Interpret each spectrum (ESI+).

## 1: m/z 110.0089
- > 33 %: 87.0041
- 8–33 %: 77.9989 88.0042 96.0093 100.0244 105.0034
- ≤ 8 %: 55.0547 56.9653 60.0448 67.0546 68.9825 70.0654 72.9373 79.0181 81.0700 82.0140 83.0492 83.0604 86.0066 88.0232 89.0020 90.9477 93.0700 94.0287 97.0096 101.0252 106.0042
Likely magnesium adduct ion: MgC3H4NO2+. RT 3.6 min.

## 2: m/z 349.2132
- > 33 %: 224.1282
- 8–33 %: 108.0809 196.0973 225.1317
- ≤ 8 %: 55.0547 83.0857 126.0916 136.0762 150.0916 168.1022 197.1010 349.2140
Low-mass fragments fit 126.0916 C7H12NO+, 108.0809 C7H10N+. Candidate ion formulas, none certain: C19H29N2O4+ (84% of fragment height). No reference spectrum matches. RT 3.6 min.

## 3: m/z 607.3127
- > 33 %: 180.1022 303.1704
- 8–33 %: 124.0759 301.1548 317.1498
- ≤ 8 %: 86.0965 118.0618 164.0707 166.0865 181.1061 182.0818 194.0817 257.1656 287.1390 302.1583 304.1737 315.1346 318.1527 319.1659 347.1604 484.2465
Tentative composition C33H43N4O7+. RT 3.6 min.
Peaks: 124.0759 C7H10NO+; 180.1022 C10H14NO2+; 301.1548 C17H21N2O3+; 303.1704 C17H23N2O3+; 317.1498 C17H21N2O4+

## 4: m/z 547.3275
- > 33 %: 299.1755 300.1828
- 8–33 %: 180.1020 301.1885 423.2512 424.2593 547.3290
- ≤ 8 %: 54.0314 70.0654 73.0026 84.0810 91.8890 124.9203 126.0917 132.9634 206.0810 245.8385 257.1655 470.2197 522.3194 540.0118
Likely formula C32H42N4O4 ([M+H]+, ion C32H43N4O4+). RT 3.6 min.
Peaks: 70.0654 C4H8N+; 126.0917 C7H12NO+; 180.1020 C10H14NO2+; 299.1755 C18H23N2O2+; 300.1828 C18H24N2O2+•; 424.2593 C25H34N3O3+; 547.3290 precursor

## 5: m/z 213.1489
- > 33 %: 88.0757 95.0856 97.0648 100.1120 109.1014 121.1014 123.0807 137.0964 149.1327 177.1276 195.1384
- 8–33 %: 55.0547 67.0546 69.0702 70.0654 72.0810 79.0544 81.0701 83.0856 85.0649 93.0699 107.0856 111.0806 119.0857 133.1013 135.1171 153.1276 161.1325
Neutral losses: H2O to 195.1384, 2 H2O to 177.1276, C2H4O2 to 153.1276, CH2O2 + H2O to 149.1327. Low-mass fragments fit 161.1325 C12H17+, 153.1276 C10H17O+, 149.1327 C11H17+, 137.0964 C9H13O+, 135.1171 C10H15+, 123.0807 C8H11O+, 121.1014 C9H13+, 111.0806 C7H11O+, 109.1014 C8H13+, 107.0856 C8H11+, 97.0648 C6H9O+, 95.0856 C7H11+, 93.0699 C7H9+, 85.0649 C5H9O+, 83.0856 C6H11+, 81.0701 C6H9+, 79.0544 C6H7+, 69.0702 C5H9+, 67.0546 C5H7+, 55.0547 C4H7+. No confident formula. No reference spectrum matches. RT 3.6 min.

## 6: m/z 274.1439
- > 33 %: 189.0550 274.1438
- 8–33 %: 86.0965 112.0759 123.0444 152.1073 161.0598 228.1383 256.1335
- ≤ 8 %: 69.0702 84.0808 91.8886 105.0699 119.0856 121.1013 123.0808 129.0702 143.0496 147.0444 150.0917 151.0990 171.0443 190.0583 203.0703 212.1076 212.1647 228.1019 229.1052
Tentatively O=C(C=CC=Cc1ccc(O)c(O)c1)N1CCCCC1 (C16H19NO3, [M+H]+). RT 3.6 min.
Candidates for C16H19NO3 [M+H]+, with the chance of each: 63% O=C(C=CC=Cc1ccc(O)c(O)c1)N1CCCCC1; 37% something else
Peaks: 69.0702 C5H9+; 84.0808 C5H10N+; 86.0965 C5H12N+; 112.0759 C6H10NO+; 123.0444 C7H7O2+; 129.0702 C10H9+; 147.0444 C9H7O2+; 152.1073 C9H14NO+; 161.0598 C10H9O2+; 171.0443 C11H7O2+; 189.0550 C11H9O3+ (loss of C5H11N); 228.1019 C14H14NO2+ (loss of C2H6O); 228.1383 C15H18NO+ (loss of CH2O2); 256.1335 C16H18NO2+ (loss of H2O); 274.1438 precursor

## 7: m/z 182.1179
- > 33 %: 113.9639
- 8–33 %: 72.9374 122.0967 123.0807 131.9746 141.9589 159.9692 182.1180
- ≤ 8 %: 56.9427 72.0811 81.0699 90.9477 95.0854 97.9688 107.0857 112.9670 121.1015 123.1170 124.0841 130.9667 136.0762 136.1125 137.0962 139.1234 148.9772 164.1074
Composition C10H16NO2+; not identified further. This scan alone may not settle the call. Some main peaks are unassigned, so the spectrum may be mixed. RT 3.7 min.

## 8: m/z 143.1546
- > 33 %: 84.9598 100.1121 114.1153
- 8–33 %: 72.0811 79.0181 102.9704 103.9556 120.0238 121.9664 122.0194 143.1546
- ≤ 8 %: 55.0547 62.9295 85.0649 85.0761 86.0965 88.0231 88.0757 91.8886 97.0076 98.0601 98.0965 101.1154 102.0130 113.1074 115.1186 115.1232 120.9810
Likely formula C8H18N2 ([M+H]+, ion C8H19N2+). RT 3.7 min.
Peaks: 72.0811 C4H10N+ (loss of C4H9N); 85.0761 C4H9N2+ (loss of C4H10); 98.0965 C6H12N+ (loss of C2H7N); 100.1121 C6H14N+ (loss of C2H5N); 113.1074 C6H13N2+ (loss of C2H6); 143.1546 precursor

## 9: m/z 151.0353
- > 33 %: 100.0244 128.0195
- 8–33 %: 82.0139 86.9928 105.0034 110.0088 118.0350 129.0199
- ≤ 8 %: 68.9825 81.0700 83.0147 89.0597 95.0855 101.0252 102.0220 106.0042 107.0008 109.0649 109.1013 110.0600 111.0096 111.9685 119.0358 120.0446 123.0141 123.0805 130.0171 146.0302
Likely magnesium adduct ion: MgC5H7N2O2+. RT 3.7 min.

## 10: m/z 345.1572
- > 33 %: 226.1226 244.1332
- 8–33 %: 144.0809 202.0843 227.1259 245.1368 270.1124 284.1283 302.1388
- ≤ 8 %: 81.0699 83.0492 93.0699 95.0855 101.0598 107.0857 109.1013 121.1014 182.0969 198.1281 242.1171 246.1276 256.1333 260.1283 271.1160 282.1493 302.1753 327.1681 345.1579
Low-mass fragments fit 144.0809 C10H10N+, 95.0855 C7H11+. No confident formula. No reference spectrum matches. RT 3.7 min.

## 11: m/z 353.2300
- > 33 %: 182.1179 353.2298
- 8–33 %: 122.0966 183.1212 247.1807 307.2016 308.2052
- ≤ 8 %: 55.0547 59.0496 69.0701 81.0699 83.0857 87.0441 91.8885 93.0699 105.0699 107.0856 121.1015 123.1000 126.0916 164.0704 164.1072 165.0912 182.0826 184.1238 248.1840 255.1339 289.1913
Tentative composition C18H34NaO5+. This spectrum alone may not be enough to confirm it. RT 3.7 min.

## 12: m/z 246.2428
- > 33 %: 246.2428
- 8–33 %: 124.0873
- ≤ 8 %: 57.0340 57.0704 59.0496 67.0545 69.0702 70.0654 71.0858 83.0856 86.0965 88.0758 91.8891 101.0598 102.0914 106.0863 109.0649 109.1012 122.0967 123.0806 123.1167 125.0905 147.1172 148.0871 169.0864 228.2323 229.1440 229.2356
Composition C14H32NO2+; not identified further. Class: Fatty Acyls. RT 3.7 min.
Peaks: 57.0340 C3H5O+; 57.0704 C4H9+; 83.0856 C6H11+; 101.0598 C5H9O2+; 109.1012 C8H13+; 123.1167 C9H15+; 228.2323 C14H30NO+ (loss of H2O); 246.2428 precursor

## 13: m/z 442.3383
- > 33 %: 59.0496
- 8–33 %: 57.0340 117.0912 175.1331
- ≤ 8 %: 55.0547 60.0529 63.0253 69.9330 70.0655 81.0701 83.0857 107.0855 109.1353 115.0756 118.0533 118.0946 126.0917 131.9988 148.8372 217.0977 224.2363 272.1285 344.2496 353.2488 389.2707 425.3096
[M+NH4]+ of C21H44O8, probably PPG (7), CC(O)COC(C)COC(C)COC(C)COC(C)COC(C)COC(C)CO. RT 3.7 min.
Candidates for C21H44O8 [M+NH4]+, with the chance of each: 82% PPG (7), CC(O)COC(C)COC(C)COC(C)COC(C)COC(C)COC(C)CO; 3% CC(O)COCC(C)OCC(C)OCC(C)OCC(C)OCC(C)OCC(C)O; 15% something else
Peaks: 57.0340 C3H5O+; 59.0496 C3H7O+; 117.0912 C6H13O2+; 175.1331 C9H19O3+

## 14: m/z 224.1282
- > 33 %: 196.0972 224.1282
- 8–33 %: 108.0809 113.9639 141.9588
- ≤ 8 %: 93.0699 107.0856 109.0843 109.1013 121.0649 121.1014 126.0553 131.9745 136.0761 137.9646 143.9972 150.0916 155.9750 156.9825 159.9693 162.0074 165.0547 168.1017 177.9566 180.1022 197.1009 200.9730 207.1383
Tentative composition C12H18NO3+. RT 3.7 min.
Peaks: 93.0699 C7H9+; 107.0856 C8H11+; 108.0809 C7H10N+; 109.1013 C8H13+; 121.0649 C8H9O+; 121.1014 C9H13+; 126.0553 C6H8NO2+ (loss of C6H10O); 136.0761 C8H10NO+ (loss of C4H8O2); 150.0916 C9H12NO+ (loss of C3H6O2); 165.0547 C9H9O3+ (loss of C3H9N); 168.1017 C9H14NO2+ (loss of C3H4O); 180.1022 C10H14NO2+ (loss of C2H4O); 196.0972 C10H14NO3+ (loss of C2H4); 224.1282 precursor

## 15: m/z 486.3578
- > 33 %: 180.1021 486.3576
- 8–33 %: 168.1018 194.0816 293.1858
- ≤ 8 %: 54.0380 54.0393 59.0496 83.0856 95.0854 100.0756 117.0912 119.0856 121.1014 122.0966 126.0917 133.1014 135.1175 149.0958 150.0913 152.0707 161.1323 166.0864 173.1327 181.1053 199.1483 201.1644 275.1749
Tentative composition C30H48NO4+. RT 3.7 min.
Peaks: 59.0496 C3H7O+; 83.0856 C6H11+; 95.0854 C7H11+; 100.0756 C5H10NO+; 117.0912 C6H13O2+; 119.0856 C9H11+; 121.1014 C9H13+; 122.0966 C8H12N+; 126.0917 C7H12NO+; 133.1014 C10H13+; 135.1175 C10H15+; 149.0958 C10H13O+; 150.0913 C9H12NO+; 152.0707 C8H10NO2+; 161.1323 C12H17+; 166.0864 C9H12NO2+; 168.1018 C9H14NO2+; 173.1327 C13H17+; 180.1021 C10H14NO2+; 194.0816 C10H12NO3+; 199.1483 C15H19+; 201.1644 C15H21+; 486.3576 precursor

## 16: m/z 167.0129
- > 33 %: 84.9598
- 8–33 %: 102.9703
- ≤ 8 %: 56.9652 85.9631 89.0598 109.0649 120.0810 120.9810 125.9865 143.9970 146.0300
Likely inorganic or metal-containing ion. RT 3.7 min.

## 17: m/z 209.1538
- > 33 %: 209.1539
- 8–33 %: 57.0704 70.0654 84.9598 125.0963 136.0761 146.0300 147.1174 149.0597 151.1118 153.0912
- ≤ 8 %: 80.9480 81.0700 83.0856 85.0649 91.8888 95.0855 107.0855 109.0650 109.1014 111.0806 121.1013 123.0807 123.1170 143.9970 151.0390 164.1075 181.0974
Neutral losses: C4H8 to 153.0912. Low-mass fragments fit 164.1075 C10H14NO+, 153.0912 C9H13O2+, 151.1118 C10H15O+, 147.1174 C11H15+, 136.0761 C8H10NO+, 125.0963 C8H13O+, 123.1170 C9H15+, 123.0807 C8H11O+, 121.1013 C9H13+, 111.0806 C7H11O+, 109.1014 C8H13+, 109.0650 C7H9O+, 107.0855 C8H11+, 95.0855 C7H11+, 85.0649 C5H9O+, 83.0856 C6H11+, 81.0700 C6H9+, 57.0704 C4H9+. No confident formula. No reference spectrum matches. RT 3.8 min.

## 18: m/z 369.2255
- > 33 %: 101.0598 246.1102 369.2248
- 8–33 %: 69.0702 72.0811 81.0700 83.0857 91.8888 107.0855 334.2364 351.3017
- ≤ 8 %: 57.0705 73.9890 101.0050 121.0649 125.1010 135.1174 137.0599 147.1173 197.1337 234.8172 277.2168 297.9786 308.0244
Likely formula C18H34O6 ([M+Na]+, ion C18H34NaO6+). Another ion of the same compound would help confirm this. RT 3.8 min.
Peaks: 57.0705 C4H9+; 69.0702 C5H9+; 81.0700 C6H9+; 83.0857 C6H11+; 101.0598 C5H9O2+; 107.0855 C8H11+; 121.0649 C8H9O+; 135.1174 C10H15+; 137.0599 C8H9O2+; 147.1173 C11H15+; 197.1337 C15H17+; 277.2168 C18H29O2+ (loss of H5NaO4); 369.2248 precursor

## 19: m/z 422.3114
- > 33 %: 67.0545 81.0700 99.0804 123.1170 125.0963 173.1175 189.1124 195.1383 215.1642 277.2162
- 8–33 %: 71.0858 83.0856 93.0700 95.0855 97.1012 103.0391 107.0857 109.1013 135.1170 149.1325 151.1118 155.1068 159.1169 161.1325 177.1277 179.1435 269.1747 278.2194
Likely the lipid MG 18:1;O3 (C21H40O7, [M+NH4]+). RT 3.8 min.
Peaks: 67.0545 C5H7+; 71.0858 C5H11+; 81.0700 C6H9+; 83.0856 C6H11+; 93.0700 C7H9+; 95.0855 C7H11+; 97.1012 C7H13+; 99.0804 C6H11O+; 103.0391 C4H7O3+; 107.0857 C8H11+; 109.1013 C8H13+; 123.1170 C9H15+; 125.0963 C8H13O+; 135.1170 C10H15+; 149.1325 C11H17+; 151.1118 C10H15O+; 155.1068 C9H15O2+; 159.1169 C12H15+; 161.1325 C12H17+; 173.1175 C9H17O3+; 177.1277 C12H17O+; 179.1435 C12H19O+; 189.1124 C9H17O4+; 195.1383 C12H19O2+; 215.1642 C12H23O3+; 277.2162 C18H29O2+
